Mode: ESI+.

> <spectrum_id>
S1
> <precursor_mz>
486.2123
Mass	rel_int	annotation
149.0235	25	C8H5O3+
199.0761	9	C13H11O2+
217.0862	25	C13H13O3+
235.0965	53	C13H15O4+
297.0377	5
303.1600	7	C18H23O4+
383.1130	41	C21H19O7+
401.1234	82	C21H21O8+ (loss of C5H11N)
469.1859	100	C26H29O8+ (loss of NH3)
ID: Ion formula probably C26H32NO8+. (p = 0.81). It comes off at 803 s.

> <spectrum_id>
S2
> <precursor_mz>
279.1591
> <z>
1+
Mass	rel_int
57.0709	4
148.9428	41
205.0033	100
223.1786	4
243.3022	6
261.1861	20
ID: Ion formula C16H23O4+; adduct and structure open. A better scan would help confirm this. Some main peaks are unassigned, so the spectrum may be mixed. It comes off at 839 s.

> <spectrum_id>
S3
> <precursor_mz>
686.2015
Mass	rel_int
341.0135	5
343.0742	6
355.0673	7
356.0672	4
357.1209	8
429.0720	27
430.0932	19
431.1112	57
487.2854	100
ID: Likely siloxane background ion. A better scan would help confirm this. (p = 0.93). It comes off at 805 s.

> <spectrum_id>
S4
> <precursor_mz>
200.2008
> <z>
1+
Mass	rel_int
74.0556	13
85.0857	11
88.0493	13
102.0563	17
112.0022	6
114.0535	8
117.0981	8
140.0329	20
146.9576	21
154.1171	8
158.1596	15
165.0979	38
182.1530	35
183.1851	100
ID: Ion formula probably C12H26NO+. Some main peaks are unassigned, so the spectrum may be mixed. It comes off at 833 s.

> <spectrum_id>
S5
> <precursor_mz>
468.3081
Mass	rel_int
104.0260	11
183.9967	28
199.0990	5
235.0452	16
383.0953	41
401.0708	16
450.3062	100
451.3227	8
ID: Ion formula probably C22H47NO7P+. A better scan would help confirm this. Some main peaks are unassigned, so the spectrum may be mixed. It comes off at 828 s.

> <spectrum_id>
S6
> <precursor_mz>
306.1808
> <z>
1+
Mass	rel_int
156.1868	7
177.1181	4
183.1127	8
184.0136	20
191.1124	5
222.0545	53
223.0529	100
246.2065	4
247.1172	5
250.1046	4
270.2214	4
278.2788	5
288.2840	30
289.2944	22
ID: Ion formula probably C16H24N3O3+. A better scan would help confirm this. It comes off at 829 s.

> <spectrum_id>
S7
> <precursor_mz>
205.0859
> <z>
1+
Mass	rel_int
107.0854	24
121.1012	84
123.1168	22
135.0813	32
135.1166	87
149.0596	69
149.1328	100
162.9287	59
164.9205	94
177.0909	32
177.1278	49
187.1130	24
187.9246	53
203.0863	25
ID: Ion formula probably C12H13O3+. It comes off at 807 s.

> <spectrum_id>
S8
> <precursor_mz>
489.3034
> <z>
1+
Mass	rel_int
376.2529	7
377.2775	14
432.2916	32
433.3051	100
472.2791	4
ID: Ion formula probably C29H44O4P+. The selected precursor is its M+2 isotope peak. It comes off at 811 s.

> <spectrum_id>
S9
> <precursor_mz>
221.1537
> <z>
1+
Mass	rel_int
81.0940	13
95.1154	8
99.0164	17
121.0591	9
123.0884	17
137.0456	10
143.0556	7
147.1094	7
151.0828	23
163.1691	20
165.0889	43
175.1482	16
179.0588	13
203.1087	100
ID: Ion formula probably C14H21O2+. Some main peaks are unassigned, so the spectrum may be mixed. It comes off at 825 s.

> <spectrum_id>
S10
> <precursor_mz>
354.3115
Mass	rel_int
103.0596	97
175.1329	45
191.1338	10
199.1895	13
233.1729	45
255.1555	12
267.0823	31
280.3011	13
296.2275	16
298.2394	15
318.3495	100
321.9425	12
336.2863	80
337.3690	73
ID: Likely siloxane background ion. A better scan would help confirm this. (p = 0.93). It comes off at 820 s.

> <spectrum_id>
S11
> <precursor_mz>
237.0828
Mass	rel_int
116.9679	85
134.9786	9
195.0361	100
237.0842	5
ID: Reads as calcium adduct ion (CaC8H21O3S+). (p = 0.93). It comes off at 797 s.

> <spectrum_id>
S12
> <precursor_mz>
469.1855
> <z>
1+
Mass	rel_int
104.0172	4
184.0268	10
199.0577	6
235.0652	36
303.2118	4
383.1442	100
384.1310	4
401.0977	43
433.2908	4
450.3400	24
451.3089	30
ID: Ion formula probably C26H29O8+. A better scan would help confirm this. Some main peaks are unassigned, so the spectrum may be mixed. It comes off at 824 s.

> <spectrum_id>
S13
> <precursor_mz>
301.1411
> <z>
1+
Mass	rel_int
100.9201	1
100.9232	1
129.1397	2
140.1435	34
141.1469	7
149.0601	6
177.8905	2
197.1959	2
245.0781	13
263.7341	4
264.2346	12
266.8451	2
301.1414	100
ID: Ion formula C16H22NaO4+; adduct and structure open. A better scan would help confirm this. It comes off at 811 s.

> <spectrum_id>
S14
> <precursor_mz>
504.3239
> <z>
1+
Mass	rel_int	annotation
319.1100	6	C17H20O4P+
375.1724	100	C21H28O4P+
431.2350	65	C25H36O4P+ (loss of C4H11N)
487.2976	19	C29H44O4P+ (loss of NH3)
ID: Ion formula probably C29H47NO4P+. (p = 0.59). It comes off at 815 s.
Chance of each structure for C29H43O4P [M+NH4]+: CC(C)(C)c1cc2c(c(C(C)(C)C)c1)OP(=O)(O)Oc1c(cc(C(C)(C)C)cc1C(C)(C)C)C2 (47%) | none of these (53%)

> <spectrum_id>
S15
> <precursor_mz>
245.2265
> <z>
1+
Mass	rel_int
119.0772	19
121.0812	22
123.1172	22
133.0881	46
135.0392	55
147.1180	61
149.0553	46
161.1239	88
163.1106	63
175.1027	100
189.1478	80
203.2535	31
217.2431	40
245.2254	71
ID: Ion formula C18H29+; adduct and structure open. A better scan would help confirm this. Some main peaks are unassigned, so the spectrum may be mixed. It comes off at 814 s.

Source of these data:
Organism: Homo sapiens
Mass spectrometer: LTQ Orbitrap Velos
Preparation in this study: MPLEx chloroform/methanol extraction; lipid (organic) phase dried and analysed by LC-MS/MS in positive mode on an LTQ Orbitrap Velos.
Material: Calu-3 2B4 cells
Treatment: MERS-CoV delta16 mutant infection
Time: 18 hours
Method: lipidomics, positive mode
Title: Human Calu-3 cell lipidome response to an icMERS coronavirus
